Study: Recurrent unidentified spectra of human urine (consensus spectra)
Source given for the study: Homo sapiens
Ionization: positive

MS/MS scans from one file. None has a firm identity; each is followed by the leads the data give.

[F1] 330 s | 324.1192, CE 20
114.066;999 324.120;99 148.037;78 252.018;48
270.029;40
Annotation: Tentative composition C14H18N3O6+. This scan alone may not settle the call.
Peaks:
- 114.066 = C4H8N3O+
- 324.120 = C14H18N3O6+ (precursor)

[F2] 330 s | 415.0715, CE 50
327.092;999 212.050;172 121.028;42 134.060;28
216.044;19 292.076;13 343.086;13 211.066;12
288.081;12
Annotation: Candidate ion formulas, none certain: C18H15N4O6S+, score 0.56. Assuming C18H15N4O6S+: fragments: 327.092 C16H15N4O2S+, 121.028 C7H5O2+.

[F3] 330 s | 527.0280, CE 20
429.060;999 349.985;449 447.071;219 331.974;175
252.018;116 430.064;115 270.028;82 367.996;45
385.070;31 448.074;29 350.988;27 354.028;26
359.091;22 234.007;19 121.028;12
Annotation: Neutral losses: SO3 to 447.071. Candidate ion formulas, none certain: C16H19N2O14S2+, score 0.08.
